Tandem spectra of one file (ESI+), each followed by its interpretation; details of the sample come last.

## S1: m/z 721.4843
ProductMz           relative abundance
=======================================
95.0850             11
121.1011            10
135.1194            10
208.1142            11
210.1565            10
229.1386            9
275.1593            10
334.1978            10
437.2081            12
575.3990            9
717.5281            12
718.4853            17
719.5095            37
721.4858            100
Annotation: Small ions: 121.1011 C9H13+, 95.0850 C7H11+. No confident formula. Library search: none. Retention 8.6 min.

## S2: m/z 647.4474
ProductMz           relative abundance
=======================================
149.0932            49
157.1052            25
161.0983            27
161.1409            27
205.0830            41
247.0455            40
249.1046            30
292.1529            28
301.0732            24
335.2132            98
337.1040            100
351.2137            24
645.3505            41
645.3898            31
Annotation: Ion formula C36H64NaO8+; adduct and structure open. A better scan would help confirm this. Retention 5.3 min.

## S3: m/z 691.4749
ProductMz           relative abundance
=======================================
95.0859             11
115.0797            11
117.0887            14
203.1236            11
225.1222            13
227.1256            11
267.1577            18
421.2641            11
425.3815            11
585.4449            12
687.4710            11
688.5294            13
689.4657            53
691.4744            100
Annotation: Small ions: 95.0859 C7H11+. No confident formula. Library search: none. Retention 8.7 min.

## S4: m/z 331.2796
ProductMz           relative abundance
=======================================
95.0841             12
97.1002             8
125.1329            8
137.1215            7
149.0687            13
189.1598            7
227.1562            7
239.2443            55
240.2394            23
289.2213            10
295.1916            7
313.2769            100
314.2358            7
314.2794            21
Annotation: Small ions: 125.1329 C9H17+, 97.1002 C7H13+. No confident formula. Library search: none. Retention 7.2 min.

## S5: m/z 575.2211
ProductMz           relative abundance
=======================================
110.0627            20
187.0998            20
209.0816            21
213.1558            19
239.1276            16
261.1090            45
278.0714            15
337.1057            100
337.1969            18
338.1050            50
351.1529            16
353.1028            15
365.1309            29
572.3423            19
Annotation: No confident formula. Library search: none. Retention 4.2 min.

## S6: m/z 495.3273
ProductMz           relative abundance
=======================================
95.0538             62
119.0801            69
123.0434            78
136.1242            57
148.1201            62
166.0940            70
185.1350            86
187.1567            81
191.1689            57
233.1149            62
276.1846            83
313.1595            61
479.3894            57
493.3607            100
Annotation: Small ions: 119.0801 C4H11N2O2+. No confident formula. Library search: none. Retention 7.6 min.

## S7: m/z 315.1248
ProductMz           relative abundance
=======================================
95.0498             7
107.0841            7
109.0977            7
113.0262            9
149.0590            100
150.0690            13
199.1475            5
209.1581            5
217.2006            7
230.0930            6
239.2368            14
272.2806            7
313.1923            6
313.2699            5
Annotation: Tentatively Diethylene glycol dibenzoate, O=C(OCCOCCOC(=O)c1ccccc1)c1ccccc1 (C18H18O5, [M+H]+). A better scan would help confirm this. Retention 7.3 min.
Structure candidates for C18H18O5 [M+H]+, most likely first: Diethylene glycol dibenzoate, O=C(OCCOCCOC(=O)c1ccccc1)c1ccccc1 (60%); none of these (40%)

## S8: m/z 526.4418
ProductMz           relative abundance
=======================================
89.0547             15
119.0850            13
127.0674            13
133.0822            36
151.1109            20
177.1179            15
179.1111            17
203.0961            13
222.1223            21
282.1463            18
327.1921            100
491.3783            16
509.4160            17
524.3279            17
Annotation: Losses from the precursor: NH3 to 509.4160. Small ions: 119.0850 C9H11+. No confident formula. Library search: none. Retention 6.9 min.

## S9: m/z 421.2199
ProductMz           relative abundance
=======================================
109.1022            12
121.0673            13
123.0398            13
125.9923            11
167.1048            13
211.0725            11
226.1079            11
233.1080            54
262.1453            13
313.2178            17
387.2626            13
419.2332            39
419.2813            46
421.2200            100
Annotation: Small ions: 109.1022 C8H13+. No confident formula. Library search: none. Retention 4.6 min.

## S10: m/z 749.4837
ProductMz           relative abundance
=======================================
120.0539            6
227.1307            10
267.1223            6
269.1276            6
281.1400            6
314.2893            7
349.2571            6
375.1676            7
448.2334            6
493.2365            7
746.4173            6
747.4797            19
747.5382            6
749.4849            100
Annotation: No confident formula. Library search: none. Retention 8.2 min.

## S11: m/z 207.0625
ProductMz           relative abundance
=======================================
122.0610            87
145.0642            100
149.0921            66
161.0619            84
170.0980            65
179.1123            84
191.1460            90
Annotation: Ion formula C9H12NaO4+; adduct and structure open. This ion alone may not settle the call. Much of the strong signal is not assigned to this ion. Retention 2.7 min.

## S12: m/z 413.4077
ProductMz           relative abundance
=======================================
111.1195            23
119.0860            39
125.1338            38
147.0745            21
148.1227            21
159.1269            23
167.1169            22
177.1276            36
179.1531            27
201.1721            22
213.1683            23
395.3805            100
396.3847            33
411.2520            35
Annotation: Small ions: 119.0860 C9H11+. No confident formula. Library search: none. Retention 7.9 min.

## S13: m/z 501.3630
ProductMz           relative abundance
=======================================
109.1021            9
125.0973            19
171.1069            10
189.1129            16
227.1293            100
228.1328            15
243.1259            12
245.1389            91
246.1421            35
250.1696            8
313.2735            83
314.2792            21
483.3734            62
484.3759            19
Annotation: Small ions: 109.1021 C8H13+. No confident formula. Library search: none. Retention 7.8 min.

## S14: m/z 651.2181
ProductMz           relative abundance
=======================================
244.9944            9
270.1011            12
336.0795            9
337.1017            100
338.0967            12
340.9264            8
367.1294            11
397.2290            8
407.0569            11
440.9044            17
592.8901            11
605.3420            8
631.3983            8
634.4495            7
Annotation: Tentatively Diethylene glycol dibenzoate, O=C(OCCOCCOC(=O)c1ccccc1)c1ccccc1 (C18H18O5, [2M+Na]+). This ion alone may not settle the call. Retention 1.7 min.

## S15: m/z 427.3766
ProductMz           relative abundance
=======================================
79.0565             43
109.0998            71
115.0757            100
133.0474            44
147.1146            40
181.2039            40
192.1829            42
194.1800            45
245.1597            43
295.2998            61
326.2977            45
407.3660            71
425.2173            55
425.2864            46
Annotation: Ion formula probably C26H51O4+. Much of the strong signal is not assigned to this ion. Retention 8.4 min.

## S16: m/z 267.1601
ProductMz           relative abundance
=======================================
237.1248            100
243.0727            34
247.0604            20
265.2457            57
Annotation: Ion formula probably C15H23O4+. A better scan would help confirm this. Retention 6.9 min.

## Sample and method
Acquired on: maXis
Run details: run type: blank
Data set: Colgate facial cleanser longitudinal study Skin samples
